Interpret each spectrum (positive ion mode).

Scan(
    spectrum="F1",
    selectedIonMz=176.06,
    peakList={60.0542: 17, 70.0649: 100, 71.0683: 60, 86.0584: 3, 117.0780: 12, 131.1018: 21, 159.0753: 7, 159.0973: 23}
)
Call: Reads as inorganic or metal-containing ion. This scan alone may not settle the call. Estimated probability 0.78. Retention 63 s.

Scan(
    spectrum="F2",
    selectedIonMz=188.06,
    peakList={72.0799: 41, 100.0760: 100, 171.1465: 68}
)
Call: Reads as inorganic or metal-containing ion. This scan alone may not settle the call. Estimated probability 0.78. Retention 63 s.

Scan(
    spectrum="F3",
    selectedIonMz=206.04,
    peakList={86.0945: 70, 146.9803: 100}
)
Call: Reads as inorganic or metal-containing ion. This scan alone may not settle the call. Estimated probability 0.78. The spectrum may be mixed. Retention 63 s.

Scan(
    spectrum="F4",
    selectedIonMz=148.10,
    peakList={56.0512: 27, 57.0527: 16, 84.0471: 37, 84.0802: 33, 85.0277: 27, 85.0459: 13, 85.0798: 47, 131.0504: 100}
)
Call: Reads as inorganic or metal-containing ion. This scan alone may not settle the call. Estimated probability 0.75. Retention 63 s.

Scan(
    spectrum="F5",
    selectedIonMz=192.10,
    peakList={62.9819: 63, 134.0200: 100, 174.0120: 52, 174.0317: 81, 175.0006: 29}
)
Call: Reads as inorganic or metal-containing ion. This scan alone may not settle the call. Estimated probability 0.78. Retention 63 s.

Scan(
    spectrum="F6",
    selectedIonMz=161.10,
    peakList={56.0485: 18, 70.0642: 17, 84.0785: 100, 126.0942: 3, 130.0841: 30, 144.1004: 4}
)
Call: Reads as inorganic or metal-containing ion. This scan alone may not settle the call. Estimated probability 0.78. Retention 64 s.

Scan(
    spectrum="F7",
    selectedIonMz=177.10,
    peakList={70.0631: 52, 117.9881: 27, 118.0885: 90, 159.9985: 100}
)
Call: Reads as inorganic or metal-containing ion. This scan alone may not settle the call. Estimated probability 0.78. Retention 64 s.

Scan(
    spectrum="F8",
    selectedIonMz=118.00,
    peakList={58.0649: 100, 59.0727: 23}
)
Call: Reads as inorganic or metal-containing ion. This scan alone may not settle the call. Estimated probability 0.78. Retention 64 s.

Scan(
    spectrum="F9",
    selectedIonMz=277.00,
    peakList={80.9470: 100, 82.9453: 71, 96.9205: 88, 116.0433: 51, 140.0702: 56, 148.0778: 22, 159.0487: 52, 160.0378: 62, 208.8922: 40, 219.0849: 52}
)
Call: Reads as inorganic or metal-containing ion. Estimated probability 0.80. Retention 64 s.

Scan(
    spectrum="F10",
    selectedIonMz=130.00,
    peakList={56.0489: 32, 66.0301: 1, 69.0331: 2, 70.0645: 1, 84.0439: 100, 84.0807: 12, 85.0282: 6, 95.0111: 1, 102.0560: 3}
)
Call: Reads as inorganic or metal-containing ion. This scan alone may not settle the call. Estimated probability 0.78. Retention 64 s.

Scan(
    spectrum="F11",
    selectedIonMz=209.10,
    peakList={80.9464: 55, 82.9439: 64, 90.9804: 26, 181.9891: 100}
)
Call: Reads as inorganic or metal-containing ion. This scan alone may not settle the call. Estimated probability 0.78. Retention 64 s.

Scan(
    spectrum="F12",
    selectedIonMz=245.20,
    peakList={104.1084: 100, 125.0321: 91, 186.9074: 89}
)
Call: Reads as inorganic or metal-containing ion. This scan alone may not settle the call. Estimated probability 0.78. Retention 64 s.

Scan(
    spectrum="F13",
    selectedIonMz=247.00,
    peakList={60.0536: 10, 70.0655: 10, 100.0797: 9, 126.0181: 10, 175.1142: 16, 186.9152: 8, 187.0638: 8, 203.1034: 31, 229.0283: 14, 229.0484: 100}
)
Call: Reads as inorganic or metal-containing ion. This scan alone may not settle the call. Estimated probability 0.78. Retention 65 s.

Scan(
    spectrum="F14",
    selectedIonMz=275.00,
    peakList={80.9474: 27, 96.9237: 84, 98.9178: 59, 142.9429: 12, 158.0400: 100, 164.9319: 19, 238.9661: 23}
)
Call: Reads as inorganic or metal-containing ion. Estimated probability 0.80. Retention 65 s.

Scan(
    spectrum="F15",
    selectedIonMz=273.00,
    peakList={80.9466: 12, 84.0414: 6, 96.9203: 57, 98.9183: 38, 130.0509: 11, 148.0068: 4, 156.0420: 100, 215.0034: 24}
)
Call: Reads as inorganic or metal-containing ion. This scan alone may not settle the call. Estimated probability 0.78. Retention 65 s.

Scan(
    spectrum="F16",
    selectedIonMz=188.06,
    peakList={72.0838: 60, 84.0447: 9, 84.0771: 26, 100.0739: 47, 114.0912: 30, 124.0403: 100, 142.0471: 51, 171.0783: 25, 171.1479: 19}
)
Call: Reads as inorganic or metal-containing ion. This scan alone may not settle the call. Estimated probability 0.78. Retention 65 s.

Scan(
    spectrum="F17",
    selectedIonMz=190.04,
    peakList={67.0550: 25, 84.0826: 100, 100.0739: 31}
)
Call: Reads as inorganic or metal-containing ion. This scan alone may not settle the call. Estimated probability 0.78. Retention 65 s.

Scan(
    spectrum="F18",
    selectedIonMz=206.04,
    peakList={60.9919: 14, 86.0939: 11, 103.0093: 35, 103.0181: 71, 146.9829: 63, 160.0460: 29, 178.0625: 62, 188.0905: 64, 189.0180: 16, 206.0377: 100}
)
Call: Reads as inorganic or metal-containing ion. This scan alone may not settle the call. Estimated probability 0.78. The spectrum may be mixed. Retention 65 s.

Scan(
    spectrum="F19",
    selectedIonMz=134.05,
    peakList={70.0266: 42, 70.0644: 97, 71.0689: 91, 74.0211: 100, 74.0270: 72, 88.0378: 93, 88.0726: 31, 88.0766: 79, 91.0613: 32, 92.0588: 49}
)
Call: Reads as inorganic or metal-containing ion. This scan alone may not settle the call. Estimated probability 0.77. Retention 66 s.

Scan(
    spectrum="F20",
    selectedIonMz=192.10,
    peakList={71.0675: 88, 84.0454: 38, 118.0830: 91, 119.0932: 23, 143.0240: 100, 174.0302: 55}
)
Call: Reads as inorganic or metal-containing ion. This scan alone may not settle the call. Estimated probability 0.78. Retention 66 s.

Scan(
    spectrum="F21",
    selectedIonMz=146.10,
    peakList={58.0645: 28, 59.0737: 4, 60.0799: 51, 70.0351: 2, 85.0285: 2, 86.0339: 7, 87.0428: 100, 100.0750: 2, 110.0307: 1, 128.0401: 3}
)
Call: Reads as inorganic or metal-containing ion. This scan alone may not settle the call. Estimated probability 0.78. Retention 66 s.

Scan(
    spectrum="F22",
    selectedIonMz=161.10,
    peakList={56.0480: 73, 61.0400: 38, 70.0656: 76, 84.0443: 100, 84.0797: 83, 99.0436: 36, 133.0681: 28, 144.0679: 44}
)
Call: Reads as inorganic or metal-containing ion. This scan alone may not settle the call. Estimated probability 0.78. Retention 66 s.

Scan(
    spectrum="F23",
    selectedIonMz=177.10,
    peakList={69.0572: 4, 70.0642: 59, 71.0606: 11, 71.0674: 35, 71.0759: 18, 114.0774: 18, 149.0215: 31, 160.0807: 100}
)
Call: Reads as inorganic or metal-containing ion. This scan alone may not settle the call. Estimated probability 0.78. The spectrum may be mixed. Retention 66 s.

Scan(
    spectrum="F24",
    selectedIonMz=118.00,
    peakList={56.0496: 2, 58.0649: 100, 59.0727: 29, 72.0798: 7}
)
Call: Reads as inorganic or metal-containing ion. This scan alone may not settle the call. Estimated probability 0.78. Retention 66 s.

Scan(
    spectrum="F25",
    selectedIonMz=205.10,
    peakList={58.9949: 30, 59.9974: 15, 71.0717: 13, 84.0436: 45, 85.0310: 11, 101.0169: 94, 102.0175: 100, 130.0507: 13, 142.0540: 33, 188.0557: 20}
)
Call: Reads as inorganic or metal-containing ion. This scan alone may not settle the call. Estimated probability 0.78. Retention 66 s.

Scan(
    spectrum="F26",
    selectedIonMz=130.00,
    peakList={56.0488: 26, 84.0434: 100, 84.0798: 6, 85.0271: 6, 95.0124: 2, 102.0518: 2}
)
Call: Reads as inorganic or metal-containing ion. This scan alone may not settle the call. Estimated probability 0.78. Retention 67 s.

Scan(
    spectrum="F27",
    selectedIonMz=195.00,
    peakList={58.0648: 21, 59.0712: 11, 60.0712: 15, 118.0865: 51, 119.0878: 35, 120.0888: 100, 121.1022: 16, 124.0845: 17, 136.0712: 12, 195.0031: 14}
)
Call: No confident match or formula. Retention 67 s.

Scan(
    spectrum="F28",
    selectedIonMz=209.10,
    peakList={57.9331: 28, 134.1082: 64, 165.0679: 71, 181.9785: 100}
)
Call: Reads as inorganic or metal-containing ion. This scan alone may not settle the call. Estimated probability 0.78. Retention 67 s.

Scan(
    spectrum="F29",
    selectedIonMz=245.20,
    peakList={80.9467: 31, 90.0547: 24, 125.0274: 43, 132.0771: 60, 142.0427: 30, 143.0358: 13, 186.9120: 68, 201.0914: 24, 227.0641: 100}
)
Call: Reads as inorganic or metal-containing ion. This scan alone may not settle the call. Estimated probability 0.78. Retention 67 s.

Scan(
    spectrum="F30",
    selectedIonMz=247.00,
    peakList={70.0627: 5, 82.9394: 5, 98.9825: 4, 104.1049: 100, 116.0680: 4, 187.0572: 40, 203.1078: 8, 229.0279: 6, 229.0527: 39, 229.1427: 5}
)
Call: Reads as inorganic or metal-containing ion. This scan alone may not settle the call. Estimated probability 0.78. Retention 67 s.

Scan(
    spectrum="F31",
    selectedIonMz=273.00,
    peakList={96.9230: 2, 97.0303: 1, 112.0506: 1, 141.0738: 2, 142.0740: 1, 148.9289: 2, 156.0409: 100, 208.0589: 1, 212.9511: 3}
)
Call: Reads as inorganic or metal-containing ion. This scan alone may not settle the call. Estimated probability 0.78. Retention 67 s.

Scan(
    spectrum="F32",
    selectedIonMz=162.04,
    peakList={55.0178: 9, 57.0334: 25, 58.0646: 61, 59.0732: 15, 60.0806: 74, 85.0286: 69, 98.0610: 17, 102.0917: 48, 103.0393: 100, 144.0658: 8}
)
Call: Small ions: 103.0393 C4H7O3+, 85.0286 C4H5O2+, 57.0334 C3H5O+, 55.0178 C3H3O+. Commonly read as 85.0286 (the acylcarnitine marker), though other structures fit. Retention 68 s.

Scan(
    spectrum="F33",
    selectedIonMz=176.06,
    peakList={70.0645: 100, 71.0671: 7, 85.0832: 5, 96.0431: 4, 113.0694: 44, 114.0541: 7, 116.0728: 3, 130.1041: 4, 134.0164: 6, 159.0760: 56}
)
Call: Reads as inorganic or metal-containing ion. This scan alone may not settle the call. Estimated probability 0.78. Retention 68 s.

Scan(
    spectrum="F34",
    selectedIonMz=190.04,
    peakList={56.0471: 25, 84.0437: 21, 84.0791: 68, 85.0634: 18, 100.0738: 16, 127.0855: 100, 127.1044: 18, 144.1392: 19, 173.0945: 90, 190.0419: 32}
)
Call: Reads as inorganic or metal-containing ion. This scan alone may not settle the call. Estimated probability 0.78. Retention 68 s.

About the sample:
Organism or sample type: Mus musculus
MS platform: ABI Sciex 5600 TripleTOF
Preparation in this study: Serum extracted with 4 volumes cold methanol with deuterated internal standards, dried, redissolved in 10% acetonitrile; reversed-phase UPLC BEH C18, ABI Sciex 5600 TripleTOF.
Material: serum
Treatment: none (chow diet)
Genotype: wild type
Sample: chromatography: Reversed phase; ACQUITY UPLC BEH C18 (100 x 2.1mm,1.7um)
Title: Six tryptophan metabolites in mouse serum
